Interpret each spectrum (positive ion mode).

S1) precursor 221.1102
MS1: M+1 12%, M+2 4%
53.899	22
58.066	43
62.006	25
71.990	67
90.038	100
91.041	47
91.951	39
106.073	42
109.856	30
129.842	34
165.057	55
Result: The ion is C12H17N2S+. This scan alone may not settle the call. Retention time: 4.9 min. Energy setting: 53.

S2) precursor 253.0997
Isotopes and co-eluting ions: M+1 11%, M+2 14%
62.030	17
79.054	27	C6H7+
91.951	30
103.054	45	C8H7+
108.134	22
120.081	24	C8H10N+
125.015	51
126.019	100
128.062	21	C10H8+•
129.066	61	C5H9N2O2+
141.069	22	C11H9+
142.074	86
143.081	57	C6H11N2O2+
147.092	30	C9H11N2+
210.891	26
Result: C12H17N2O2S+; most likely C12H16N2O2S as [M+H]+. No structure assigned. This scan alone may not settle the call. Retention time: 6.1 min. Energy setting: 53.

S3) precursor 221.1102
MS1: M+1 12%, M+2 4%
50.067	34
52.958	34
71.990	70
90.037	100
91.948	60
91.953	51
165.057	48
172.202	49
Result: [M+H]+ of C12H16N2S; best candidate, uncertain: Xylazine, Cc1cccc(C)c1NC1=NCCCS1. Some main peaks are unassigned, so the spectrum may be mixed. Retention time: 5.3 min. Energy setting: 53.

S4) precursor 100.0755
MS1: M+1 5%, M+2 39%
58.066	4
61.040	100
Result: The ion is C5H10NO+. This scan alone may not settle the call. Some main peaks are unassigned, so the spectrum may be mixed. Retention time: 5.7 min. Energy setting: 53.

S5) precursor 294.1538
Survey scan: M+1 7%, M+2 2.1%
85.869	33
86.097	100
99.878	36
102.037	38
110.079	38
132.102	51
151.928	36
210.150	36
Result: Ion formula probably C12H24NO7+. This scan alone may not settle the call. Retention time: 5.5 min. Energy setting: 53.

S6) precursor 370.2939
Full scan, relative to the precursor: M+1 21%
55.055	8	C4H7+
57.034	10	C3H5O+
58.037	4
58.065	4
60.081	11	C3H10N+
63.015	3
67.055	7	C5H7+
85.029	100	C4H5O2+
86.032	18
91.951	6
Result: C21H40NO4+; most likely C21H40NO4 as [M]+. No structure assigned. Likely class: Fatty Acyls. Retention time: 6.0 min. Energy setting: 53.

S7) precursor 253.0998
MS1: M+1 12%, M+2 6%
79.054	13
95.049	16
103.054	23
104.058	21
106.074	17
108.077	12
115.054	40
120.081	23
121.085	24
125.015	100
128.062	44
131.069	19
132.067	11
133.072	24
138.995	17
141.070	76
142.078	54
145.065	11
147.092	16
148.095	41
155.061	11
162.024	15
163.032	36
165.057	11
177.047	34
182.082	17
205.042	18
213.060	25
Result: The ion is C12H17N2O2S+. This scan alone may not settle the call. Retention time: 5.9 min. Energy setting: 53.

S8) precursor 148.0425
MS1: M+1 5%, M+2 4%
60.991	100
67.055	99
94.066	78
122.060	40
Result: Ion formula probably C5H10NO2S+. Some main peaks are unassigned, so the spectrum may be mixed. Retention time: 5.6 min. Energy setting: 53.

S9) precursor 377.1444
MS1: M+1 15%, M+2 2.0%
69.034	42	C4H5O+
103.054	67	C8H7+
104.058	50
108.990	36
145.076	63	C9H9N2+
172.088	64	C10H10N3+
244.092	100
Result: Ion formula probably C17H21N4O6+. Likely class: Pteridines and derivatives. Retention time: 5.3 min. Energy setting: 53.

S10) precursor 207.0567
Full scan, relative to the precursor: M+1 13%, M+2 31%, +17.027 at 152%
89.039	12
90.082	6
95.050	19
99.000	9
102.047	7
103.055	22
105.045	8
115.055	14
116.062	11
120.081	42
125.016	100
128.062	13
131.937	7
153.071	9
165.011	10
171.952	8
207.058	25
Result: Losses from the precursor: C3H6 to 165.011. Retention time: 6.2 min. Energy setting: 53.

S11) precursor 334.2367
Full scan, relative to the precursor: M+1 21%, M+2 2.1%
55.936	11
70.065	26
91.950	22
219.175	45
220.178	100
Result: Ion formula probably C20H32NO3+. This scan alone may not settle the call. Some main peaks are unassigned, so the spectrum may be mixed. Retention time: 4.9 min. Energy setting: 53.

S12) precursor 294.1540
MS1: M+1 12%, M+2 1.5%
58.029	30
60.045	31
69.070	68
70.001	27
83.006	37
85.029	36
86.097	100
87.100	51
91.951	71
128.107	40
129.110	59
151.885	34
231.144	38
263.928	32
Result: Ion formula probably C12H24NO7+. Retention time: 5.6 min. Energy setting: 53.

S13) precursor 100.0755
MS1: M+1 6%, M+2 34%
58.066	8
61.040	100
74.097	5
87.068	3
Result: Ion formula probably C5H10NO+. This scan alone may not settle the call. Some main peaks are unassigned, so the spectrum may be mixed. Retention time: 6.1 min. Energy setting: 53.

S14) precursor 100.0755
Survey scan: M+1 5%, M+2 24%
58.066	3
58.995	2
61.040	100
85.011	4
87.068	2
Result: Ion formula probably C5H10NO+. This scan alone may not settle the call. Some main peaks are unassigned, so the spectrum may be mixed. Retention time: 5.3 min. Energy setting: 53.

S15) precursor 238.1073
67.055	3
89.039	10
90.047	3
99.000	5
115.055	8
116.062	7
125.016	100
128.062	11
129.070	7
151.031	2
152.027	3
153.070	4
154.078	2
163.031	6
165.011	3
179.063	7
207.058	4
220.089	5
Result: Unassigned. The spectrum may be mixed. Retention time: 4.9 min. Energy setting: 53.

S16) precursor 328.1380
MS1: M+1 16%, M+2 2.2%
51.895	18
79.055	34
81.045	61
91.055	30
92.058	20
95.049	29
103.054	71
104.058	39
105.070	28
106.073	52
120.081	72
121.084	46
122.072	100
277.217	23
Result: The ion is C15H22NO7+. This scan alone may not settle the call. Retention time: 5.7 min. Energy setting: 53.

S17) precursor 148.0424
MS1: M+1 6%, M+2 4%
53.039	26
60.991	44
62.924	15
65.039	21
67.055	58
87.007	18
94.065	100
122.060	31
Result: The ion is C5H10NO2S+. This scan alone may not settle the call. Some main peaks are unassigned, so the spectrum may be mixed. Retention time: 5.2 min. Energy setting: 53.

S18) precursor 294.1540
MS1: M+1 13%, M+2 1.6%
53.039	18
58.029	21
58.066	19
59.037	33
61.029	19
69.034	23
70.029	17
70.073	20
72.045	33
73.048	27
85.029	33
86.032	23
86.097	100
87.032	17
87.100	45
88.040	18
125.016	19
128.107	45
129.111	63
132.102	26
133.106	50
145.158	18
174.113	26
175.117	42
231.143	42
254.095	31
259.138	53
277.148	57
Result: C12H24NO7+; most likely C12H23NO7 as [M+H]+. No structure assigned. Retention time: 6.0 min. Energy setting: 53.

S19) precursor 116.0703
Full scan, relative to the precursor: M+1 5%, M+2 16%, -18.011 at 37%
55.055	29	C4H7+ (loss of CH3NO2)
58.065	38	C3H8N+ (loss of C2H2O2)
59.073	23
72.081	100	C4H10N+ (loss of CO2)
91.952	20
98.939	10
Result: C5H10NO2+; most likely C5H9NO2 as [M+H]+. No structure assigned. Retention time: 5.9 min. Energy setting: 53.

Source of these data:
Species: Rattus norvegicus
Acquired on: Thermo Q Exactive Orbitrap
Study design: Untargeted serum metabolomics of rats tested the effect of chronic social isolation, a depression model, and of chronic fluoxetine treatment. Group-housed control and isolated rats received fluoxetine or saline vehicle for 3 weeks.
Treatment: fluoxetine
Material: serum
Dose: 15 mg/kg/day
Health: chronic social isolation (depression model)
Time: 3 weeks treatment
Dataset: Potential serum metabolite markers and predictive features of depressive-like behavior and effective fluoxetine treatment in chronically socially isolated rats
